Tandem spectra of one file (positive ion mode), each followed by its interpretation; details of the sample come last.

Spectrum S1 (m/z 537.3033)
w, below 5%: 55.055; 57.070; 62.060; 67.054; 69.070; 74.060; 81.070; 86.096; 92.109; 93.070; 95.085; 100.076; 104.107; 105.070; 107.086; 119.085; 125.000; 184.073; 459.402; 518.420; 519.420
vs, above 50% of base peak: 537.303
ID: Small ions: 119.085 C9H11+, 107.086 C8H11+, 105.070 C8H9+, 104.107 C5H14NO+, 100.076 C5H10NO+, 95.085 C7H11+, 93.070 C7H9+, 86.096 C5H12N+, 81.070 C6H9+, 74.060 C3H8NO+, 69.070 C5H9+, 67.054 C5H7+, 62.060 C2H8NO+, 57.070 C4H9+, 55.055 C4H7+. Often a marker: 104.107 (choline); isomers are possible. No confident formula. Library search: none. CE 27.5.

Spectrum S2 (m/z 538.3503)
w, below 5%: 81.070 [C6H9+]; 98.984 [H4O4P+]
m, 5-20%: 71.073; 520.339 [C26H51NO7P+]
s, 20-50%: 60.081 [C3H10N+]; 125.000 [C2H6O4P+]; 538.349 [precursor]
vs, above 50% of base peak: 86.096 [C5H12N+]; 104.107 [C5H14NO+]; 184.073 [C5H15NO4P+]
ID: Likely the lipid LPC 18:1;O (C26H52NO8P, [M+H]+). CE 27.5.

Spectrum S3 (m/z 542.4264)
w, below 5%: 117.091 [C6H13O2+]
m, 5-20%: 55.055 [C4H7+]; 73.065 [C4H9O+]; 87.044 [C4H7O2+]; 107.070 [C4H11O3+]; 177.112 [C8H17O4+]; 243.231 [C15H31O2+]; 287.257 [C17H35O3+]; 371.225; 525.400 [C27H57O9+]
s, 20-50%: 71.085 [C5H11+]; 85.101 [C6H13+]; 133.086 [C6H13O3+]
vs, above 50% of base peak: 57.070 [C4H9+]; 89.059 [C4H9O2+]
ID: [M+NH4]+ of C27H56O9; a weak lead is CCCCCCCCCCCOCCOCCOCCOCCOCCOCCOCCOCCO or something close to it. Class: Organooxygen compounds. CE 27.5.
Chance of each structure for C27H56O9 [M+NH4]+: CCCCCCCCCCCOCCOCCOCCOCCOCCOCCOCCOCCO, p=60%; something else, p=40%

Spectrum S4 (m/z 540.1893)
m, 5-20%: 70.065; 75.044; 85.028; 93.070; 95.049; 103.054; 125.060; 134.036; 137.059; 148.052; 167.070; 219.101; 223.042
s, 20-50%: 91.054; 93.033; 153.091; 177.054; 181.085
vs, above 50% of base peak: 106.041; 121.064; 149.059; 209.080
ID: Small ions: 125.060 C7H9O2+, 121.064 C8H9O+, 103.054 C8H7+, 95.049 C6H7O+, 93.070 C7H9+, 93.033 C6H5O+, 91.054 C7H7+, 85.028 C4H5O2+, 75.044 C3H7O2+, 70.065 C4H8N+. Often a marker: 91.054 (benzyl or tropylium); isomers are possible. Candidate ion formulas, none certain: C25H34NO10S+, score 0.37; C19H35NNaO15+, score 0.16. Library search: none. CE 27.5.

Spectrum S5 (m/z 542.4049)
m, 5-20%: 57.034 [C3H5O+]; 89.059; 91.054 [C7H7+]; 105.070 [C8H9+]; 109.101 [C8H13+]; 135.080 [C9H11O+]
s, 20-50%: 69.070 [C5H9+]; 79.054 [C6H7+]; 93.070 [C7H9+]; 95.085 [C7H11+]; 107.085 [C8H11+]; 189.112 [C9H17O4+]; 245.138 [C12H21O5+]; 337.272
vs, above 50% of base peak: 55.055 [C4H7+]; 67.054 [C5H7+]; 81.070 [C6H9+]; 83.085 [C6H11+]; 97.101 [C7H13+]; 125.096 [C8H13O+]; 227.127 [C12H19O4+]; 507.368 [C30H51O6+]
ID: Ion formula probably C30H56NO7+. CE 27.5.

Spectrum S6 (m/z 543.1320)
w, below 5%: 64.971; 200.078; 252.243; 328.233; 370.430
m, 5-20%: 381.078 [C15H18NaO10+]
vs, above 50% of base peak: 543.131 [precursor]
ID: Ion formula probably C21H28NaO15+. CE 27.5.

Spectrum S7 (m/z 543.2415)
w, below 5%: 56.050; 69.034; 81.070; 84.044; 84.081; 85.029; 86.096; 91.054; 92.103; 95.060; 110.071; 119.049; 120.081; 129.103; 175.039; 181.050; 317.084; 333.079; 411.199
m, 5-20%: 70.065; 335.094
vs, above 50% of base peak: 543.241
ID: Mass differences fit C5H8O4 to 411.199. Small ions: 129.103 C6H13N2O+, 120.081 C8H10N+, 110.071 C5H8N3+, 95.060 C5H7N2+, 91.054 C7H7+, 86.096 C5H12N+, 85.029 C4H5O2+, 84.081 C5H10N+, 84.044 C4H6NO+, 81.070 C6H9+, 70.065 C4H8N+, 69.034 C4H5O+, 56.050 C3H6N+. Often a marker: 120.081 (phenylalanine immonium), 110.071 (histidine immonium), 91.054 (benzyl or tropylium); isomers are possible. No confident formula. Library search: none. CE 27.5.

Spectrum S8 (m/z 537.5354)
m, 5-20%: 57.070 [C4H9+]; 299.305 [C18H39N2O+]; 537.535 [precursor]
s, 20-50%: 281.295 [C18H37N2+]
vs, above 50% of base peak: 282.279 [C18H36NO+]
ID: [M+H]+ of C34H68N2O2; probably N-[2-(hexadecanoylamino)ethyl]hexadecanamide, CCCCCCCCCCCCCCCC(=O)NCCNC(=O)CCCCCCCCCCCCCCC or a near isomer. Class: Fatty Acyls. CE 27.5.
Chance of each structure for C34H68N2O2 [M+H]+: N-[2-(hexadecanoylamino)ethyl]hexadecanamide, CCCCCCCCCCCCCCCC(=O)NCCNC(=O)CCCCCCCCCCCCCCC, p=72%; 2-hexyl-N-[2-(2-hexyldecanoylamino)ethyl]decanamide, CCCCCCCCC(CCCCCC)C(=O)NCCNC(=O)C(CCCCCC)CCCCCCCC, p=4%; something else, p=24%

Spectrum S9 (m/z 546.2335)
m, 5-20%: 92.049 [C6H6N+]; 199.111 [C14H15O+]; 247.132 [C15H19O3+]; 384.180 [C22H26NO5+]
vs, above 50% of base peak: 120.044 [C7H6NO+]
ID: Ion formula probably C28H36NO10+. CE 27.5.

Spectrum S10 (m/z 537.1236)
w, below 5%: 135.044 [C8H7O2+]; 145.049 [C6H9O4+]; 148.060
m, 5-20%: 69.033 [C4H5O+]; 70.065; 81.033 [C5H5O+]; 84.044; 87.007 [C3H3O3+]; 91.054 [C7H7+]; 97.028 [C5H5O2+]; 105.018 [C3H5O4+]; 109.028 [C6H5O2+]; 127.039 [C6H7O3+]; 134.036; 149.059 [C9H9O2+]; 151.039 [C8H7O3+]
s, 20-50%: 85.028 [C4H5O2+]; 89.038 [C7H5+]
vs, above 50% of base peak: 117.033 [C8H5O+]; 145.028 [C9H5O2+]; 177.054 [C10H9O3+]
ID: Ion formula probably C24H25O14+. CE 27.5.

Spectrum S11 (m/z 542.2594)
w, below 5%: 105.070 [C8H9+]; 145.064 [C10H9O+]
m, 5-20%: 70.065; 84.081; 85.028 [C4H5O2+]; 103.054 [C8H7+]; 122.036; 131.049 [C9H7O+]; 133.064 [C9H9O+]; 135.080 [C9H11O+]; 151.075 [C9H11O2+]; 295.132 [C19H19O3+]; 327.158
s, 20-50%: 163.075 [C10H11O2+]
vs, above 50% of base peak: 137.059 [C8H9O2+]
ID: [M+NH4]+ of C26H36O11; a weak lead is Secoisolariciresinol monoglucoside, COc1cc(CC(CO)C(COC2OC(CO)C(O)C(O)C2O)Cc2ccc(O)c(OC)c2)ccc1O or something close to it. Class: Lignan glycosides. CE 27.5.
Chance of each structure for C26H36O11 [M+NH4]+: Secoisolariciresinol monoglucoside, COc1cc(CC(CO)C(COC2OC(CO)C(O)C(O)C2O)Cc2ccc(O)c(OC)c2)ccc1O, p=22%; COc1cc(CC(CO)C(CO)Cc2ccc(OC3OC(CO)C(O)C(O)C3O)c(OC)c2)ccc1O, p=3%; something else, p=75%

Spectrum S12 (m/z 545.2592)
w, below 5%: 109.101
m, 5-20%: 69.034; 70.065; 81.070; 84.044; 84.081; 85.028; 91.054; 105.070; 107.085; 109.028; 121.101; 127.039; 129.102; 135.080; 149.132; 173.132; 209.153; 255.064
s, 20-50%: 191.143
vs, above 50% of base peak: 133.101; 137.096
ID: Small ions: 173.132 C13H17+, 149.132 C11H17+, 137.096 C9H13O+, 135.080 C9H11O+, 133.101 C10H13+, 129.102 C6H13N2O+, 127.039 C6H7O3+, 121.101 C9H13+, 109.028 C6H5O2+, 107.085 C8H11+, 105.070 C8H9+, 91.054 C7H7+, 85.028 C4H5O2+, 84.081 C5H10N+, 84.044 C4H6NO+, 81.070 C6H9+, 70.065 C4H8N+, 69.034 C4H5O+. Often a marker: 84.081 (lysine or pipecolate immonium); isomers are possible. No confident formula. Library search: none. CE 27.5.

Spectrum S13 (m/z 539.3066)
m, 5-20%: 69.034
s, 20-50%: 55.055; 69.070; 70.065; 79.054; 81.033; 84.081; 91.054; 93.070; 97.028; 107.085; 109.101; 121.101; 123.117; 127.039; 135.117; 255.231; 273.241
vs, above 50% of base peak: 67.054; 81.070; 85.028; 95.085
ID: Small ions: 135.117 C10H15+, 127.039 C6H7O3+, 123.117 C9H15+, 121.101 C9H13+, 109.101 C8H13+, 107.085 C8H11+, 97.028 C5H5O2+, 95.085 C7H11+, 93.070 C7H9+, 91.054 C7H7+, 85.028 C4H5O2+, 84.081 C5H10N+, 81.070 C6H9+, 81.033 C5H5O+, 79.054 C6H7+, 70.065 C4H8N+, 69.070 C5H9+, 69.034 C4H5O+, 67.054 C5H7+, 55.055 C4H7+. Often a marker: 91.054 (benzyl or tropylium), 84.081 (lysine or pipecolate immonium), 70.065 (proline immonium); isomers are possible. Candidate ion formulas, none certain: C26H43N4O8+, score 0.11. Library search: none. CE 27.5.

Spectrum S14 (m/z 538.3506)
m, 5-20%: 60.081 [C3H10N+]; 71.073; 538.347 [precursor]
s, 20-50%: 125.000 [C2H6O4P+]
vs, above 50% of base peak: 86.096 [C5H12N+]; 184.073 [C5H15NO4P+]
ID: C26H53NO8P+; most likely C26H52NO8P as [M+H]+. No structure assigned. Class: Glycerophospholipids. CE 27.5.

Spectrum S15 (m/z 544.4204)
m, 5-20%: 57.034 [C3H5O+]; 57.070 [C4H9+]; 91.054 [C7H7+]; 93.070 [C7H9+]; 109.101 [C8H13+]; 121.101 [C9H13+]; 135.117 [C10H15+]
s, 20-50%: 67.054 [C5H7+]; 69.070 [C5H9+]; 79.054 [C6H7+]; 81.070 [C6H9+]; 95.085 [C7H11+]; 107.085 [C8H11+]; 189.112 [C9H17O4+]; 245.138 [C12H21O5+]; 339.289 [C21H39O3+]
vs, above 50% of base peak: 55.055 [C4H7+]; 83.085 [C6H11+]; 97.101 [C7H13+]; 125.096 [C8H13O+]; 227.127 [C12H19O4+]; 509.383 [C30H53O6+]
ID: Ion formula probably C30H58NO7+. CE 27.5.

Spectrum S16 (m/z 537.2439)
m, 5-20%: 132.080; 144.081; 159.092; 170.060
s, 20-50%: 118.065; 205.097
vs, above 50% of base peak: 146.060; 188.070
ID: Candidate ion formulas, none certain: C26H37N2O10+, score 0.65. Under C26H37N2O10+: peaks explained: 205.097 C11H13N2O2+, 188.070 C11H10NO2+, 170.060 C11H8NO+, 159.092 C10H11N2+, 146.060 C9H8NO+, 144.081 C10H10N+, 132.080 C9H10N+, 118.065 C8H8N+. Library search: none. CE 27.5.

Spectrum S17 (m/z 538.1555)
w, below 5%: 145.049 [C6H9O4+]
m, 5-20%: 69.033 [C4H5O+]; 81.033 [C5H5O+]; 85.028 [C4H5O2+]; 87.008 [C3H3O3+]; 97.028 [C5H5O2+]; 109.028 [C6H5O2+]; 127.039 [C6H7O3+]; 147.044 [C9H7O2+]; 159.029 [C6H7O5+]; 171.029 [C7H7O5+]
s, 20-50%: 273.075 [C15H13O5+]
vs, above 50% of base peak: 153.018 [C7H5O4+]
ID: [M+NH4]+ of C24H24O13; a weak lead is O=C(O)CC(=O)OCC1OC(Oc2cc(O)c3c(c2)OC(c2ccc(O)cc2)CC3=O)C(O)C(O)C1O or something close to it. Class: Flavonoids. CE 27.5.
Chance of each structure for C24H24O13 [M+NH4]+: O=C(O)CC(=O)OCC1OC(Oc2cc(O)c3c(c2)OC(c2ccc(O)cc2)CC3=O)C(O)C(O)C1O, p=14%; O=C(O)CC(=O)OCC1OC(Oc2ccc(C3CC(=O)c4c(O)cc(O)cc4O3)cc2)C(O)C(O)C1O (in silico), p=4%; something else, p=82%

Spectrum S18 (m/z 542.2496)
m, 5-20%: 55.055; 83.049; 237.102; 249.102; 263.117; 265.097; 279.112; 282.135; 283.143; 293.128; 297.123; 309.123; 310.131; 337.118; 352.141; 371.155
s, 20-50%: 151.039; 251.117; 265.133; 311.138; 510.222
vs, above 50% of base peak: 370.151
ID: Mass differences fit CH4O to 510.222. Small ions: 83.049 C5H7O+, 55.055 C4H7+. Candidate ion formulas, none certain: C28H36N3O8+, score 0.27. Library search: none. CE 27.5.

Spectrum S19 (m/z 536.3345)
w, below 5%: 67.054 [C5H7+]
m, 5-20%: 71.073; 98.984 [H4O4P+]; 230.247 [C14H32NO+]; 518.323 [C26H49NO7P+]
s, 20-50%: 60.081 [C3H10N+]; 125.000 [C2H6O4P+]; 536.334 [precursor]
vs, above 50% of base peak: 86.096 [C5H12N+]; 104.107 [C5H14NO+]; 184.073 [C5H15NO4P+]
ID: Tentatively the lipid LPC 18:2;O (C26H50NO8P, [M+H]+). CE 27.5.

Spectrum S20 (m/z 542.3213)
w, below 5%: 69.070 [C5H9+]
m, 5-20%: 60.081 [C3H10N+]; 67.054 [C5H7+]; 71.073; 81.070 [C6H9+]; 146.981 [C2H5NaO4P+]
s, 20-50%: 86.096 [C5H12N+]; 483.247 [C23H41NaO7P+]; 542.321 [precursor]
vs, above 50% of base peak: 104.107 [C5H14NO+]
ID: C26H50NNaO7P+; most likely C26H50NO7P as [M+Na]+. No structure assigned. Class: Glycerophospholipids. CE 27.5.

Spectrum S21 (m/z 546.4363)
m, 5-20%: 55.018 [C3H3O+]; 57.034 [C3H5O+]; 69.033 [C4H5O+]; 69.070 [C5H9+]; 79.054 [C6H7+]; 85.101 [C6H13+]; 109.101 [C8H13+]
s, 20-50%: 67.054 [C5H7+]; 71.085 [C5H11+]; 81.070 [C6H9+]; 83.085 [C6H11+]; 95.085 [C7H11+]; 107.085 [C8H11+]; 189.112 [C9H17O4+]
vs, above 50% of base peak: 55.055 [C4H7+]; 57.070 [C4H9+]; 97.101 [C7H13+]; 125.096 [C8H13O+]; 227.128 [C12H19O4+]; 245.138 [C12H21O5+]; 341.305 [C21H41O3+]; 511.398 [C30H55O6+]
ID: C30H60NO7+; most likely C30H56O7 as [M+NH4]+. No structure assigned. Class: Glycerolipids. CE 27.5.

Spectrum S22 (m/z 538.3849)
m, 5-20%: 79.054 [C6H7+]; 83.049 [C5H7O+]; 121.101 [C9H13+]
s, 20-50%: 55.054 [C4H7+]; 67.054 [C5H7+]; 81.070 [C6H9+]; 83.085 [C6H11+]; 93.070 [C7H9+]; 97.064 [C6H9O+]; 100.075 [C5H10NO+]; 107.085 [C8H11+]; 111.044 [C6H7O2+]; 128.071 [C6H10NO2+]; 184.169 [C11H22NO+]; 266.211 [C16H28NO2+]; 294.205 [C17H28NO3+]; 520.373 [C29H50N3O5+]
vs, above 50% of base peak: 100.112 [C6H14N+]; 149.132 [C11H17+]; 182.154 [C11H20NO+]; 210.148 [C12H20NO2+]; 538.384 [precursor]
ID: C29H52N3O6+; most likely C29H51N3O6 as [M+H]+. No structure assigned. CE 27.5.

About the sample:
Source given for the study: Glycine max
Mass spectrometer: Q Exactive
Project: Reference metabolome of Glycine max, several tissues, redundant spectra removed
